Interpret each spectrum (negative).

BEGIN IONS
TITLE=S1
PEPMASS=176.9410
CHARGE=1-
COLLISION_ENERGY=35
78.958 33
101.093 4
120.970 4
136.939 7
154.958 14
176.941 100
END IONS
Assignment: Reads as inorganic or metal-containing ion. Confidence 0.65. Retention 898 s.

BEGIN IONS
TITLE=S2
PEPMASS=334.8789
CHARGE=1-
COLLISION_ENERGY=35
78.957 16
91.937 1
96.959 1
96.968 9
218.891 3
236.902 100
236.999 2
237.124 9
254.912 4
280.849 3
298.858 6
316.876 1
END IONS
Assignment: Reads as inorganic or metal-containing ion. Confidence 0.80. Retention 601 s.

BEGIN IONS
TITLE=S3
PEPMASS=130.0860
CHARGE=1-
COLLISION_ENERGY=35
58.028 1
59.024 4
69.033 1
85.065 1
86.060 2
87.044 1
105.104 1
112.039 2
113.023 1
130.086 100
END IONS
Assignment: Precursor loses CH3NO to 85.065. Retention 311 s.

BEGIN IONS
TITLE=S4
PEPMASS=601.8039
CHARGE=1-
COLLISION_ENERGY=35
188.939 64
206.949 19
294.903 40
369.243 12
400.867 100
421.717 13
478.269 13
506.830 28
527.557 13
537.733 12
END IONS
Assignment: Reads as inorganic or metal-containing ion. Confidence 0.65. Retention 981 s.

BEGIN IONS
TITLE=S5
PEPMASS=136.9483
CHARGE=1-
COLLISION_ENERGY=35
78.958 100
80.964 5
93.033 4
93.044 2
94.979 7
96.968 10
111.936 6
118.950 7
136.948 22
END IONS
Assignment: Reads as inorganic or metal-containing ion. Confidence 0.80. The spectrum may be mixed. Retention 824 s.

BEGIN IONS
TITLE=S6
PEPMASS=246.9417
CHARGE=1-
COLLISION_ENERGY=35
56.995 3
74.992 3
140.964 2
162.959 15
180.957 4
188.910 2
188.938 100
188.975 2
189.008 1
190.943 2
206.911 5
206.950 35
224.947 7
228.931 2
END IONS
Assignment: Reads as inorganic or metal-containing ion. Confidence 0.80. Retention 997 s.

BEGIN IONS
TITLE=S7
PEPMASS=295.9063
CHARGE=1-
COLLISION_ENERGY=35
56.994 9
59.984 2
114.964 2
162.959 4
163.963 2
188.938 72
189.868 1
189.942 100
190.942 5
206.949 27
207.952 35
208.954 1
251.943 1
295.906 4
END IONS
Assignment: Reads as inorganic or metal-containing ion. Confidence 0.80. Retention 1000 s.

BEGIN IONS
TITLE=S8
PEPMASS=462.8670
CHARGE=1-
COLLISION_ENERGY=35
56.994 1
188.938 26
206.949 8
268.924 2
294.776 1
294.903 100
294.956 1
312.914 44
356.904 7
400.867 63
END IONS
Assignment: Reads as inorganic or metal-containing ion. Confidence 0.65. Retention 997 s.

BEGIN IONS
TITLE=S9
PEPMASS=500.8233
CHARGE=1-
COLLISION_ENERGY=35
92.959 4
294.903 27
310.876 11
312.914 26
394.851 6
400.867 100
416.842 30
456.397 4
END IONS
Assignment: Reads as inorganic or metal-containing ion. Confidence 0.80. Retention 1039 s.

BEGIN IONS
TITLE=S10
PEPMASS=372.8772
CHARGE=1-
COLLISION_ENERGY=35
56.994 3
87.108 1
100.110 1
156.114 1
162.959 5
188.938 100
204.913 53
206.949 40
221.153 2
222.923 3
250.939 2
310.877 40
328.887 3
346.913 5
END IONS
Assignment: Reads as inorganic or metal-containing ion. Confidence 0.80. Retention 1035 s.

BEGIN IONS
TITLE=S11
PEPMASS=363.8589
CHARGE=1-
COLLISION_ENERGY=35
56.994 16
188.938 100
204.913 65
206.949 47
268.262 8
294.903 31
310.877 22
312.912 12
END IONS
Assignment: Reads as inorganic or metal-containing ion. Confidence 0.80. Retention 1035 s.

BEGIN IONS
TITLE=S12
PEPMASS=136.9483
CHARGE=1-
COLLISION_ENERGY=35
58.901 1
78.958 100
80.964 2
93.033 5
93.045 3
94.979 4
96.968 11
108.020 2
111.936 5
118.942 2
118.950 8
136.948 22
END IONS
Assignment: Reads as inorganic or metal-containing ion. Confidence 0.80. The spectrum may be mixed. Retention 799 s.

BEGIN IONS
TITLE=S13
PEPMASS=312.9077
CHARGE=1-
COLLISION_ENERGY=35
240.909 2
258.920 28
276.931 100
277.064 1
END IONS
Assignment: Reads as inorganic or metal-containing ion. Confidence 0.80. Retention 410 s.

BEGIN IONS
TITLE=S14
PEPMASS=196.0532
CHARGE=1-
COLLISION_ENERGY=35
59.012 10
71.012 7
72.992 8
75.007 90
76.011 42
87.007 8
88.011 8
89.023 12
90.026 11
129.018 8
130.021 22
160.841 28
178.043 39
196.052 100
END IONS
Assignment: Ion formula probably C6H11O7-. The selected precursor is its M+1 isotope peak. Retention 426 s.

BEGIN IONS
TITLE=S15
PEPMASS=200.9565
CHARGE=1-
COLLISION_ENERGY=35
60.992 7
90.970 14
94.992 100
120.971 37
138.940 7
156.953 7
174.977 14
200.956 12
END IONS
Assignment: Reads as inorganic or metal-containing ion. Confidence 0.80. Retention 943 s.

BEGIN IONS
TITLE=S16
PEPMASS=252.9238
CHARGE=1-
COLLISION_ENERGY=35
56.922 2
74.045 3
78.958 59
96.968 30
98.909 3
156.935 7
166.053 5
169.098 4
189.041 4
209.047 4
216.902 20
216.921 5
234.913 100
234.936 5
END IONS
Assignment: Reads as inorganic or metal-containing ion. Confidence 0.80. Retention 685 s.

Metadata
Organism: Mus musculus
Instrument: Thermo Q Exactive Orbitrap
Preparation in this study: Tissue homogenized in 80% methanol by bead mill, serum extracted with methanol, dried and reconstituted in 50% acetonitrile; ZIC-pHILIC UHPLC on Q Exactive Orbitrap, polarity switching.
Genotype: wild type dam
Health: normal pregnancy (euglycemic)
Material: fetal brain
Treatment: 13C-glucose infusion of dam for 3 hours
Time: embryonic day 10
Data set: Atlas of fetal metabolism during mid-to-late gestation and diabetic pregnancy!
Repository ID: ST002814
